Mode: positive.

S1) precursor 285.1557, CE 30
> 285.1559  100 = C12H21N4O4+ precursor
> 70.0651  23 = C4H8N+
> 57.0702  21 = C4H9+
> 84.0811  20 = C5H10N+
> 128.0818  20 = C5H10N3O+
> 86.0973  19 = C5H12N+
> 180.1137  16 = C9H14N3O+
> 110.0713  14 = C5H8N3+
> 116.0707  13 = C5H10NO2+
> 72.0808  13 = C4H10N+
> 71.0856  13 = C5H11+
> 185.0384  12
> 130.0868  8 = C6H12NO2+
> 156.0767  7 = C6H10N3O2+
> 210.0466  7
> 55.0547  7 = C4H7+
> 158.0816  7 = C7H12NO3+
> 89.0601  7 = C4H9O2+
> 249.0867  7
> 241.1186  6 = C11H17N2O4+ loss of CH4N2
> 69.0701  6 = C5H9+
> 85.1018  5 = C6H13+
Result: Ion C12H21N4O4+, likely [M+H]+ of C12H20N4O4; structure open. Class: Carboxylic acids and derivatives. This scan alone may not settle the call. The spectrum may be mixed. It comes off at 3.1 min.

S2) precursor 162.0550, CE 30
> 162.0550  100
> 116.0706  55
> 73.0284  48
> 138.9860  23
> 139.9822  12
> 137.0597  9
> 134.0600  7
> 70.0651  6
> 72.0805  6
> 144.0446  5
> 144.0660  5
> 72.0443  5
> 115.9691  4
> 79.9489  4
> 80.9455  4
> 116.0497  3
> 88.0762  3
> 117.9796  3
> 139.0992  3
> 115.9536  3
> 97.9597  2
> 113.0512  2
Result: The ion is C9H8NO2+. Possibly formed in the source. The spectrum may be mixed. It comes off at 2.6 min.

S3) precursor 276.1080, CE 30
> 173.1287  100
> 138.0551  72 = C7H8NO2+
> 86.0970  32 = C5H12N+
> 201.1235  32
> 168.0656  20 = C8H10NO3+
> 186.0761  19 = C8H12NO4+ loss of C3H6O3
> 144.0657  18 = C6H10NO3+
> 84.0813  13 = C5H10N+
> 60.0446  12 = C2H6NO+
> 126.0551  11 = C6H8NO2+
> 276.1041  10
> 112.0868  9
> 95.0609  9
> 84.0448  9 = C4H6NO+
> 159.0763  8
> 74.0601  8 = C3H8NO+
> 87.0555  6
> 72.0805  6 = C4H10N+
> 120.0807  6 = C8H10N+
> 128.1069  5 = C7H14NO+
> 129.1021  5
> 175.1080  5
Result: The ion is C11H18NO7+. The spectrum may be mixed. It comes off at 2.7 min.

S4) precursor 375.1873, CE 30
> 357.1770  100 = C15H25N4O6+ loss of H2O
> 118.0862  75 = C5H12NO2+
> 72.0808  45 = C4H10N+
> 84.0449  45 = C4H6NO+
> 212.1032  38 = C9H14N3O3+
> 375.1882  30 = C15H27N4O7+ precursor
> 240.0982  28 = C10H14N3O4+
> 166.0612  27 = C7H8N3O2+
> 258.1081  26 = C10H16N3O5+
> 86.0970  25 = C5H12N+
> 241.0813  22 = C10H13N2O5+
> 83.0610  18 = C4H7N2+
> 243.1342  16 = C11H19N2O4+
> 129.0654  15 = C5H9N2O2+
> 358.1618  14 = C15H24N3O7+ loss of NH3
> 195.0766  13 = C9H11N2O3+
> 102.0551  12 = C4H8NO2+
> 229.1175  11 = C10H17N2O4+
> 84.0813  10 = C5H10N+
> 215.1400  10 = C10H19N2O3+
> 167.0816  9 = C8H11N2O2+
> 183.1130  9 = C9H15N2O2+
Result: [M+H]+ of C15H26N4O7; a weak lead is Gln-Glu-Val, CC(C)C(NC(=O)C(CCC(=O)O)NC(=O)C(N)CCC(N)=O)C(=O)O or something close to it. It comes off at 2.6 min.
Structure candidates for C15H26N4O7 [M+H]+, most likely first: Gln-Glu-Val, CC(C)C(NC(=O)C(CCC(=O)O)NC(=O)C(N)CCC(N)=O)C(=O)O, p=0.35; Glu-Gln-Val, CC(C)C(NC(=O)C(CCC(N)=O)NC(=O)C(N)CCC(=O)O)C(=O)O, p=0.09; not listed, p=0.56

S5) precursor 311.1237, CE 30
> 182.0815  100 = C9H12NO3+
> 136.0758  77 = C8H10NO+
> 165.0548  74 = C9H9O3+
> 84.0813  72 = C5H10N+
> 311.1241  59 = C14H19N2O6+ precursor
> 84.0448  40 = C4H6NO+
> 146.0603  29 = C9H8NO+
> 70.0653  24 = C4H8N+
> 72.0807  23 = C4H10N+
> 175.1191  21
> 130.0864  21 = C6H12NO2+
> 123.0438  21 = C7H7O2+
> 74.0600  21 = C3H8NO+
> 120.0808  21 = C8H10N+
> 130.0504  16 = C5H8NO3+
> 248.1285  15
> 178.0862  15 = C10H12NO2+
> 236.1275  14 = C13H18NO3+ loss of CHNO3
> 186.0878  14
> 294.0975  12 = C14H16NO6+ loss of NH3
> 147.1127  12 = C6H15N2O2+
> 70.0288  12 = C3H4NO+
Result: Likely Glutamyltyrosine, NC(CCC(=O)NC(Cc1ccc(O)cc1)C(=O)O)C(=O)O or a close isomer (C14H18N2O6, [M+H]+). Class: Carboxylic acids and derivatives. The spectrum may be mixed. It comes off at 3.1 min.
Structure candidates for C14H18N2O6 [M+H]+, most likely first: Glutamyltyrosine, NC(CCC(=O)NC(Cc1ccc(O)cc1)C(=O)O)C(=O)O, p=0.42; alpha-Glutamyl-Tyrosine, NC(CCC(=O)O)C(=O)NC(Cc1ccc(O)cc1)C(=O)O, p=0.06; not listed, p=0.52

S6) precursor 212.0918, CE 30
> 212.0915  100 = C10H14NO4+ precursor
> 126.0550  40 = C6H8NO2+ loss of C4H6O2
> 87.0445  30 = C4H7O2+
> 94.0654  23 = C6H8N+
> 195.0854  17
> 84.0812  17 = C5H10N+
> 138.0886  15
> 120.0807  14 = C8H10N+ loss of C2H4O4
> 129.1021  6
> 95.0715  5
> 166.1068  5
> 148.0734  4
> 177.0734  4
> 152.0682  4
> 75.0299  3
> 121.0513  3
> 146.9573  3
> 101.0205  3
> 154.1483  2
Result: Best ion formula, uncertain: C10H14NO4+. It comes off at 2.7 min.

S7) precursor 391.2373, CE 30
> 391.2380  100 = C17H35N4O4S+ precursor
> 147.1131  43 = C6H15N2O2+
> 149.0235  31 = C8H5O3+
> 84.0813  26 = C5H10N+
> 217.1370  26 = C10H21N2OS+
> 172.1160  21 = C9H18NS+
> 130.0867  20 = C6H12NO2+
> 104.0530  16 = C4H10NS+
> 129.1022  16 = C6H13N2O+
> 260.1976  11 = C12H26N3O3+
> 86.0971  11 = C5H12N+
> 373.1247  11
> 245.1323  8 = C11H21N2O2S+
> 56.0497  7 = C3H6N+
> 71.0854  6 = C5H11+
> 70.0652  5 = C4H8N+
> 189.1247  5
> 57.0701  5 = C4H9+
> 346.1608  5
> 72.0806  4 = C4H10N+
> 167.0341  3 = C8H7O4+
> 229.0822  3
Result: [M+H]+ of C17H34N4O4S; a weak lead is methionylisoleucyllysine, CCC(C)C(NC(=O)C(N)CCSC)C(=O)NC(CCCCN)C(=O)O or something close to it. Class: Polypeptides. It comes off at 2.7 min.

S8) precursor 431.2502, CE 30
> 431.2521  100 = C19H35N4O7+ precursor
> 215.1391  52 = C10H19N2O3+
> 110.0962  18 = C7H12N+
> 84.0813  13 = C5H10N+
> 70.0652  10 = C4H8N+
> 86.0969  8 = C5H12N+
> 173.1290  8 = C8H17N2O2+
> 84.0450  7 = C4H6NO+
> 116.0710  6 = C5H10NO2+
> 197.1292  6 = C10H17N2O2+
> 129.1025  4 = C6H13N2O+
> 127.1234  4 = C7H15N2+
> 130.0863  4 = C6H12NO2+
> 187.0728  4
> 72.0808  3 = C4H10N+
> 215.1621  3
> 155.1192  3
> 201.1242  2 = C9H17N2O3+
> 268.1441  2 = C16H18N3O+
> 98.0865  2
> 99.0555  2
Result: Best ion formula, uncertain: C19H35N4O7+. This spectrum alone may not be enough to confirm it. It comes off at 2.7 min.

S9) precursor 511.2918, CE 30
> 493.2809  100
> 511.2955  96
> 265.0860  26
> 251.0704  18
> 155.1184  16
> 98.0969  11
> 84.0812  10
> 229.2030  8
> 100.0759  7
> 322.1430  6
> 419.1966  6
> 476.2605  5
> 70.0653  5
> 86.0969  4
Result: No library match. Tentative formulas, best first: C28H39N4O5+ (score 0.65, explains 95%). Top candidate: [M+H]+ of C28H38N4O5. Under C28H39N4O5+: peaks explained: 493.2809 C28H37N4O4+, 419.1966 C25H27N2O4+, 265.0860 C17H13O3+, 251.0704 C16H11O3+, 229.2030 C11H25N4O+, 155.1184 C8H15N2O+, 100.0759 C5H10NO+, 98.0969 C6H12N+, 84.0812 C5H10N+, 70.0653 C4H8N+. Mass differences fit H2O to 493.2809. It comes off at 3.1 min.

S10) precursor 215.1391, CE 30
> 116.0706  100 = C5H10NO2+ loss of C5H9NO
> 72.0808  60 = C4H10N+
> 197.0918  38
> 215.1391  27 = C10H19N2O3+ precursor
> 127.0867  26 = C6H11N2O+ loss of C4H8O2
> 70.0651  17 = C4H8N+
> 60.0446  8 = C2H6NO+
> 155.0816  8 = C7H11N2O2+ loss of C3H8O
> 86.0970  7 = C5H12N+
> 208.8056  6
> 84.0814  5 = C5H10N+
> 169.0611  4
> 99.0920  3
> 55.0545  3
> 151.0746  3
> 110.0707  2
> 173.0911  2
Result: [M+H]+ of C10H18N2O3; a weak lead is Valylproline, CC(C)C(N)C(=O)N1CCCC1C(=O)O or something close to it. Class: Carboxylic acids and derivatives. It comes off at 3.0 min.
Structure candidates for C10H18N2O3 [M+H]+, most likely first: Valylproline, CC(C)C(N)C(=O)N1CCCC1C(=O)O, p=0.39; not listed, p=0.61

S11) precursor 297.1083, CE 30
> 251.1027  100 = C12H15N2O4+ loss of CH2O2
> 136.0759  94 = C8H10NO+
> 297.1082  76 = C13H17N2O6+ precursor
> 182.0814  64 = C9H12NO3+
> 165.0548  52 = C9H9O3+
> 70.0288  37 = C3H4NO+
> 262.0716  11 = C13H12NO5+ loss of H2O + NH3
> 88.0397  10 = C3H6NO2+
> 74.0236  10 = C2H4NO2+
> 216.0660  9 = C12H10NO3+ loss of CH7NO3
> 147.0442  8 = C9H7O2+
> 84.0812  8 = C5H10N+
> 123.0440  8 = C7H7O2+
> 279.0978  8 = C13H15N2O5+ loss of H2O
> 85.0401  5 = C3H5N2O+
> 119.0490  4 = C8H7O+
> 130.0862  4 = C6H12NO2+
> 126.0551  4 = C6H8NO2+
> 233.0924  4
> 237.0872  4
> 107.0494  4
> 234.0769  3
Result: [M+H]+ of C13H16N2O6; best candidate, uncertain: NC(CC(=O)NC(Cc1ccc(O)cc1)C(=O)O)C(=O)O. It comes off at 2.6 min.
Structure candidates for C13H16N2O6 [M+H]+, most likely first: NC(CC(=O)NC(Cc1ccc(O)cc1)C(=O)O)C(=O)O, p=0.60; Aspartyltyrosine, NC(CC(=O)O)C(=O)NC(Cc1ccc(O)cc1)C(=O)O, p=0.09; not listed, p=0.31

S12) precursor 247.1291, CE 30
> 118.0863  100 = C5H12NO2+
> 72.0808  99 = C4H10N+
> 247.1302  62 = C10H19N2O5+ precursor
> 84.0449  38 = C4H6NO+
> 184.0972  33 = C9H14NO3+ loss of CH5NO2
> 230.1026  24 = C10H16NO5+ loss of NH3
> 130.0502  21 = C5H8NO3+
> 84.0812  9 = C5H10N+
> 144.1022  7 = C7H14NO2+
> 70.0651  6 = C4H8N+
> 181.0972  5 = C9H13N2O2+ loss of CH6O3
> 86.0969  5 = C5H12N+
> 156.1026  5 = C8H14NO2+ loss of C2H5NO3
> 229.1176  4
> 56.0499  3
> 120.0804  3
> 147.1126  3
> 173.0742  3
> 129.1022  3
> 73.0846  2
> 98.0768  2
> 116.0699  2
Result: [M+H]+ of C10H18N2O5; best candidate, uncertain: gamma-glutamylvaline, CC(C)C(NC(=O)CCC(N)C(=O)O)C(=O)O. Class: Carboxylic acids and derivatives. It comes off at 2.7 min.
Structure candidates for C10H18N2O5 [M+H]+, most likely first: gamma-glutamylvaline, CC(C)C(NC(=O)CCC(N)C(=O)O)C(=O)O, p=0.70; 2-amino-5-[[(1S)-1-carboxybutyl]amino]-5-oxopentanoic acid, CCCC(NC(=O)CCC(N)C(=O)O)C(=O)O, p=0.04; not listed, p=0.26

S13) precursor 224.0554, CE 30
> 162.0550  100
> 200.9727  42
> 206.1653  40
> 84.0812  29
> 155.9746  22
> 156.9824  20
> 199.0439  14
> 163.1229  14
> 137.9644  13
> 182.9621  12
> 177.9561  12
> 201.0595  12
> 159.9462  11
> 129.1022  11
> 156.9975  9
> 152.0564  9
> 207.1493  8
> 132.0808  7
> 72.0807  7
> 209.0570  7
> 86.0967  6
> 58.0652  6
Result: The ion is C10H10NO5+. This scan alone may not settle the call. Some main peaks are unassigned, so the spectrum may be mixed. The spectrum may be mixed. It comes off at 2.6 min.

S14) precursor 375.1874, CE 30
> 86.0969  100 = C5H12N+
> 72.0808  74 = C4H10N+
> 147.0766  30 = C5H11N2O3+
> 229.1184  28 = C10H17N2O4+
> 129.1023  23 = C6H13N2O+
> 185.1655  23 = C10H21N2O+
> 84.0813  23 = C5H10N+
> 357.1747  16
> 375.1927  13
> 201.1240  11 = C9H17N2O3+
> 130.0865  11 = C6H12NO2+
> 201.0873  10 = C8H13N2O4+
> 102.0553  10 = C4H8NO2+
> 70.0652  10 = C4H8N+
> 186.1683  10
> 286.1403  9 = C12H20N3O5+ loss of C3H7NO2
> 74.0601  8 = C3H8NO+
> 73.0842  8
> 262.1047  8
> 183.1136  8 = C9H15N2O2+
> 147.1133  7 = C6H15N2O2+
> 157.0981  7 = C7H13N2O2+
Result: Best ion formula, uncertain: C15H27N4O7+. It comes off at 3.0 min.

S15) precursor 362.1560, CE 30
> 201.1234  100 = C9H17N2O3+
> 86.0968  68 = C5H12N+
> 229.1184  33 = C10H17N2O4+
> 215.1390  21 = C10H19N2O3+
> 120.0654  20 = C4H10NO3+
> 155.1180  9 = C8H15N2O+
> 197.1285  8 = C10H17N2O2+
> 243.1340  8 = C11H19N2O4+
> 102.0550  6 = C4H8NO2+
> 129.0657  5 = C5H9N2O2+
> 225.1241  4 = C11H17N2O3+
> 84.0812  4 = C5H10N+
> 326.1707  4
> 74.0599  4
> 70.0652  3
> 183.1130  3
> 84.0450  3
> 344.1817  2
> 184.0971  2
> 74.0237  2
Result: [M+H]+ of C14H23N3O8; a weak lead is Asp-Leu-Asp, CC(C)CC(NC(=O)C(N)CC(=O)O)C(=O)NC(CC(=O)O)C(=O)O or something close to it. Class: Peptidomimetics. It comes off at 2.9 min.
Structure candidates for C14H23N3O8 [M+H]+, most likely first: Asp-Ile-Asp, CCC(C)C(NC(=O)C(N)CC(=O)O)C(=O)NC(CC(=O)O)C(=O)O, p=0.10; Asp-Leu-Asp, CC(C)CC(NC(=O)C(N)CC(=O)O)C(=O)NC(CC(=O)O)C(=O)O, p=0.08; CC(C)CC(NC(=O)CC(N)C(=O)O)C(=O)NC(CC(=O)O)C(=O)O (in silico), p=0.04; not listed, p=0.78

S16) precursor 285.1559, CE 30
> 285.1555  100 = C12H21N4O4+ precursor
> 128.0818  25 = C5H10N3O+
> 180.1134  18 = C9H14N3O+
> 158.0816  11 = C7H12NO3+
> 116.0707  8 = C5H10NO2+
> 70.0652  7 = C4H8N+
> 57.0702  7 = C4H9+
> 243.1459  6 = C10H19N4O3+ loss of C2H2O
> 71.0856  4 = C5H11+
> 89.0600  3 = C4H9O2+
> 103.0753  3 = C5H11O2+
> 85.1013  3 = C6H13+
> 58.0654  2 = C3H8N+
> 84.0813  2 = C5H10N+
> 112.0758  2 = C6H10NO+
> 69.0697  2 = C5H9+
> 86.0969  2 = C5H12N+
> 83.0858  1 = C6H11+
> 182.1290  1 = C9H16N3O+
> 72.0807  1 = C4H10N+
> 267.1391  1
> 71.0492  1 = C4H7O+
Result: Ion C12H21N4O4+, likely [M+H]+ of C12H20N4O4; structure open. Class: Carboxylic acids and derivatives. It comes off at 3.0 min.

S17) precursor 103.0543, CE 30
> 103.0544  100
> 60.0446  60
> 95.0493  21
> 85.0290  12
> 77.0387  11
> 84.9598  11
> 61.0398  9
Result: Best ion formula, uncertain: C8H7+. This scan alone may not settle the call. It comes off at 3.0 min.

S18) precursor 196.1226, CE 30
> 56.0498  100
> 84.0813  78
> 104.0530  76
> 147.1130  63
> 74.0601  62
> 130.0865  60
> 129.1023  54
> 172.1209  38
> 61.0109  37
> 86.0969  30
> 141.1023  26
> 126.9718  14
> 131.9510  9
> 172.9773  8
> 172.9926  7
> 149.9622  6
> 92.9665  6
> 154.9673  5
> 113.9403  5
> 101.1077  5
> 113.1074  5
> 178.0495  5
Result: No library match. No formula scored well. Low-mass fragments fit 141.1023 C7H13N2O+, 130.0865 C6H12NO2+, 129.1023 C6H13N2O+, 86.0969 C5H12N+, 74.0601 C3H8NO+. It comes off at 2.7 min.

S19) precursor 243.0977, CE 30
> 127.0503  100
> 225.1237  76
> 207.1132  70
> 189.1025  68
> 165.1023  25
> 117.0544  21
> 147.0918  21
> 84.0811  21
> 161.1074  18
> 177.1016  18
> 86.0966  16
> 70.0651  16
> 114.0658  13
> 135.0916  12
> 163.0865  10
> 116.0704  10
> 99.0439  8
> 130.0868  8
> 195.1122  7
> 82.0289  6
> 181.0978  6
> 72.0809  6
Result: [M+H]+ of C10H14N2O5; best candidate, uncertain: Thymidine, Cc1cn(C2CC(O)C(CO)O2)c(=O)[nH]c1=O. The spectrum may be mixed. It comes off at 2.6 min.

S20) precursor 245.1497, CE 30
> 132.0656  100 = C5H10NO3+
> 86.0969  64 = C5H12N+
> 245.1499  40 = C11H21N2O4+ precursor
> 84.0813  9 = C5H10N+
> 86.0605  8 = C4H8NO+
> 84.0449  3
> 70.0652  3
> 70.0287  3
> 209.7733  2
> 129.1022  2
> 72.0807  2
Result: [M+H]+ of C11H20N2O4; a weak lead is CC(C)CC(N)C(=O)N1CC(O)CC1C(=O)O or something close to it. Class: Carboxylic acids and derivatives. It comes off at 2.6 min.
Structure candidates for C11H20N2O4 [M+H]+, most likely first: CC(C)CC(N)C(=O)N1CC(O)CC1C(=O)O, p=0.69; isoleucyl-hydroxyproline, CCC(C)C(N)C(=O)N1CC(O)CC1C(=O)O, p=0.13; not listed, p=0.18

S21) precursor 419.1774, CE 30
> 302.0986  100 = C11H16N3O7+
> 72.0808  51 = C4H10N+
> 102.0552  50 = C4H8NO2+
> 419.1746  42 = C16H27N4O9+ precursor
> 229.1185  30 = C10H17N2O4+
> 231.0614  29 = C8H11N2O6+
> 173.0564  27 = C6H9N2O4+
> 145.0611  26 = C5H9N2O3+
> 175.1190  23 = C6H15N4O2+
> 284.0886  22 = C11H14N3O6+
> 86.0969  21 = C5H12N+
> 118.0862  20 = C5H12NO2+
> 70.0652  20 = C4H8N+
> 189.1235  19 = C8H17N2O3+
> 183.1130  17 = C9H15N2O2+
> 217.1376  17
> 274.1038  16 = C10H16N3O6+
> 84.0448  15 = C4H6NO+
> 256.0930  14 = C10H14N3O5+
> 185.0561  14 = C7H9N2O4+
> 127.0502  13 = C5H7N2O2+
> 156.0773  13 = C6H10N3O2+
Result: Ion C16H27N4O9+, likely [M+H]+ of C16H26N4O9; structure open. It comes off at 2.8 min.

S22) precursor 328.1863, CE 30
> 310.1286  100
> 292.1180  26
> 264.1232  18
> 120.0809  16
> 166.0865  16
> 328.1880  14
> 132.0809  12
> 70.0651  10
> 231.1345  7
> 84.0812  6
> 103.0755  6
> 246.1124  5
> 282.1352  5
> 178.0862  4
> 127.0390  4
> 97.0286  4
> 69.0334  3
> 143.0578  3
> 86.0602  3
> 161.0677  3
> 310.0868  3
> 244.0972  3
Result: The ion is C15H26N3O5+. This scan alone may not settle the call. Some main peaks are unassigned, so the spectrum may be mixed. The spectrum may be mixed. It comes off at 2.8 min.

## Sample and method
Instrument: Thermo Q Exactive Orbitrap
Preparation in this study: Intestinal contents lysed in acetonitrile/methanol/ammonium bicarbonate, proteins precipitated with methanol, dried and reconstituted; RPLC positive mode on Hypersil Gold C18, Q Exactive HF Orbitrap, 30 min gradient.
Study design: Mouse intestinal contents were profiled by untargeted metabolomics to see how enterotoxigenic Bacteroides fragilis and its toxin BFT change the gut metabolome.
Run type: pooled QC
Run details: material: Feces; chromatography: Reversed phase; Thermo Hypersil GOLD aQ (100 x 2.1mm,1.9um)
Project: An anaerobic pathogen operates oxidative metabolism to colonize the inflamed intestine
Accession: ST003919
